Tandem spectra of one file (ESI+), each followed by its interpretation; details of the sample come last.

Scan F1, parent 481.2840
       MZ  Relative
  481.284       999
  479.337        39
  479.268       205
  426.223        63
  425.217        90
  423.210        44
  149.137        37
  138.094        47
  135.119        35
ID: Tentative composition C32H37N2O2+. This scan alone may not settle the call. Observed at 8.3 min.

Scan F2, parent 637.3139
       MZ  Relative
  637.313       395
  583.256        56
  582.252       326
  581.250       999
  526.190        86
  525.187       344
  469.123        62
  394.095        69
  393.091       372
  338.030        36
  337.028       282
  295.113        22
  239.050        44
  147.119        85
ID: Ranked ion formulas (unconfirmed): C29H49O15+, score 0.13. Mass differences fit C4H8 to 581.250. Observed at 8.3 min.

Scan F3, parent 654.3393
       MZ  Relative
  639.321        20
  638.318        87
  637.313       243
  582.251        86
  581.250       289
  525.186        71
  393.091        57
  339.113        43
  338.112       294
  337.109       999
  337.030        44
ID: Ranked ion formulas (unconfirmed): C35H48N3O9+, score 0.25; C40H48NO7+, score 0.10. Mass differences fit NH3 to 637.313. Observed at 8.3 min.

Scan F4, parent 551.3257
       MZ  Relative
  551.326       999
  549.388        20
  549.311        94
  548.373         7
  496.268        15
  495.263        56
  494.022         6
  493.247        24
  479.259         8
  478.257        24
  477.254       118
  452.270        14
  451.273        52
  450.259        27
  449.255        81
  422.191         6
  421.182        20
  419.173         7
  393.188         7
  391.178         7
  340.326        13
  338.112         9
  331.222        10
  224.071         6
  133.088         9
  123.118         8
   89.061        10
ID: C33H44FN2O4+; most likely C33H43FN2O4 as [M+H]+. No structure assigned. This scan alone may not settle the call. Confidence 0.70. Observed at 8.4 min.
Candidates for C33H43FN2O4 [M+H]+, with the chance of each: 0.27 Cc1nc2c(cc(C3CCC(C)(C)CC3)n2C)c(-c2cc(F)c3c(c2C)CCCO3)c1C(OC(C)(C)C)C(=O)O; 0.73 none of these
Annotated peaks: m/z 123.118 C9H15+; m/z 393.188 C25H26FO3+; m/z 421.182 C26H26FO4+; m/z 449.255 C29H34FO3+; m/z 477.254 C29H34FN2O3+ (C4H10O lost); m/z 493.247 C29H34FN2O4+ (C4H10 lost); m/z 495.263 C29H36FN2O4+ (C4H8 lost); m/z 551.326 C33H44FN2O4+ precursor

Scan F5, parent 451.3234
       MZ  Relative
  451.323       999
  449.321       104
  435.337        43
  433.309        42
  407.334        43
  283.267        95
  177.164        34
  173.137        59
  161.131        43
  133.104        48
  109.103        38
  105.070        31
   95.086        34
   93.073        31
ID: Tentative composition C30H43O3+. This scan alone may not settle the call. Confidence 0.70. Observed at 8.4 min.
Annotated peaks: m/z 95.086 C7H11+; m/z 105.070 C8H9+; m/z 109.103 C8H13+; m/z 133.104 C10H13+; m/z 177.164 C13H21+; m/z 283.267 C18H35O2+; m/z 407.334 C29H43O+ (CO2 lost); m/z 433.309 C30H41O2+ (H2O lost); m/z 451.323 C30H43O3+ precursor

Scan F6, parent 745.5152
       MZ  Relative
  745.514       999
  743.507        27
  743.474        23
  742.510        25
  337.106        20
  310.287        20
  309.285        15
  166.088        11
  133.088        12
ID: Tentative composition C38H74NaO12+. This ion alone may not settle the call. Observed at 8.5 min.

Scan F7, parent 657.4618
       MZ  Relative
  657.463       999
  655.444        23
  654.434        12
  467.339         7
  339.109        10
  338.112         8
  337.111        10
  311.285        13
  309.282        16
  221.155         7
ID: Tentative composition C34H66NaO10+. This scan alone may not settle the call. Observed at 8.5 min.

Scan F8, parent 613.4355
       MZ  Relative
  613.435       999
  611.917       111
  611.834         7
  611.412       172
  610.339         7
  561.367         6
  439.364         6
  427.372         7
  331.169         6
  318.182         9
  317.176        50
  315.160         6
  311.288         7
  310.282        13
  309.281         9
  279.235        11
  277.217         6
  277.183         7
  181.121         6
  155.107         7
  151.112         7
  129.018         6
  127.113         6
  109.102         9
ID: The ion is C32H62NaO9+. This ion alone may not settle the call. Observed at 8.6 min.

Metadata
Source: Homo sapiens
MS platform: maXis
Preparation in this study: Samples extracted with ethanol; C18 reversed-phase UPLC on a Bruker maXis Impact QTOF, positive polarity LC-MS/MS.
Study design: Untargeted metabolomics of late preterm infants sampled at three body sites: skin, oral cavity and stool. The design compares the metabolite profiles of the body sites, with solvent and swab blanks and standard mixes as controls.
Method: C18 RP-UPLC maXis Impact positive mode
Material: oral cavity swab
Clinical group: healthy late preterm infant
Accession: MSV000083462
